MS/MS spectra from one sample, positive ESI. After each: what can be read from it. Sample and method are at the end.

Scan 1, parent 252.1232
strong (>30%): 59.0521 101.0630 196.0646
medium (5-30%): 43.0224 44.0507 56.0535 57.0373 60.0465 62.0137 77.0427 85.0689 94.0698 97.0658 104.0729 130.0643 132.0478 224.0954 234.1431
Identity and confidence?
Ion formula probably C13H18NO4+. This spectrum alone may not be enough to confirm it. Much of the strong signal is not assigned to this ion. RT = 1.0 min

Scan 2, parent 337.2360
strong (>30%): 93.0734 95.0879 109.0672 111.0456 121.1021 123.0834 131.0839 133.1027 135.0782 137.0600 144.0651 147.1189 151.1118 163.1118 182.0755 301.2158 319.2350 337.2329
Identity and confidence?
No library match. No formula scored well. Low-mass fragments fit 147.1189 C11H15+, 133.1027 C10H13+, 109.0672 C7H9O+. RT = 1.0 min

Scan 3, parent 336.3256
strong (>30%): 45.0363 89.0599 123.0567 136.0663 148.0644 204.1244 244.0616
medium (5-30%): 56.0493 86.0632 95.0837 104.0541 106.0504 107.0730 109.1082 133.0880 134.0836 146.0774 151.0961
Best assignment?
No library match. No formula scored well. Low-mass fragments fit 106.0504 C3H8NO3+, 89.0599 C4H9O2+, 56.0493 C3H6N+. Possible markers: 89.0599 (polyethylene glycol unit). RT = 1.0 min

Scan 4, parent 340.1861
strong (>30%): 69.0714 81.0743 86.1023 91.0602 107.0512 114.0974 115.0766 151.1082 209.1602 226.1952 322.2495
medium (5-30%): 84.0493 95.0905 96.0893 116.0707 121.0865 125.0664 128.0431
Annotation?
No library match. No formula scored well. Low-mass fragments fit 121.0865 C5H13O3+, 116.0707 C5H10NO2+, 69.0714 C5H9+. RT = 1.0 min

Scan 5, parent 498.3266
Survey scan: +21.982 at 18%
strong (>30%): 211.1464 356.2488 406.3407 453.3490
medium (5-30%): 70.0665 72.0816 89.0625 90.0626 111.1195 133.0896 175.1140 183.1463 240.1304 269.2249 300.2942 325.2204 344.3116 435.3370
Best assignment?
Ion formula probably C23H48NO10+. This spectrum alone may not be enough to confirm it. RT = 1.0 min

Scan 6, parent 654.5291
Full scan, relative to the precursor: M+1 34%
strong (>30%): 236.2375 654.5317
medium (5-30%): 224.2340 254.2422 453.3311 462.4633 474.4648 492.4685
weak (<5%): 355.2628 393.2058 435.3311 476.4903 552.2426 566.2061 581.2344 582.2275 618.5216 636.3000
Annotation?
A weak lead: HexCer 32:1;O2, C38H73NO8, [M+H-H2O]+. (p = 0.52). RT = 1.0 min.
Annotated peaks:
  m/z 236.2375 C16H30N+
  m/z 355.2628 C24H35O2+
  m/z 435.3311 C23H47O7+
  m/z 476.4903 C32H62NO+
  m/z 654.5317 C38H72NO7+ precursor

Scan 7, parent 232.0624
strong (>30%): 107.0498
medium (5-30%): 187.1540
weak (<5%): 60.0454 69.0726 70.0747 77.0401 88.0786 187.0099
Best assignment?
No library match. Ranked ion formulas (unconfirmed): C9H14NO4S+, score 0.48. RT = 1.0 min

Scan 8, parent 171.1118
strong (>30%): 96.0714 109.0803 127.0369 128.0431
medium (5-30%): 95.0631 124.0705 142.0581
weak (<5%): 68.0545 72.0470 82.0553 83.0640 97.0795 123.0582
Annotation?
Ion C8H15N2O2+, likely [M+H]+ of C8H14N2O2; structure open. Much of the strong signal is not assigned to this ion. RT = 1.0 min

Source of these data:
Source: Haliotis discus hannai
Instrument: ABI Sciex 5600 TripleTOF
Study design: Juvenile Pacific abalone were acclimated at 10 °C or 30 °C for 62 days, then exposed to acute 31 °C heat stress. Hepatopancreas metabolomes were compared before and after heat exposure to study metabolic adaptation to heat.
Acclimation: 30 °C for 62 days
Material: hepatopancreas
Method: positive ion mode, HILIC
Treatment: 31 °C acute heat for 3 hours
Run details: heat exposure: group H exposure to 31°C for 3hours
Dataset: Metabolomics Adaptation of Juvenile Pacific Abalone Haliotis discus hannai to Heat Stress
Accession: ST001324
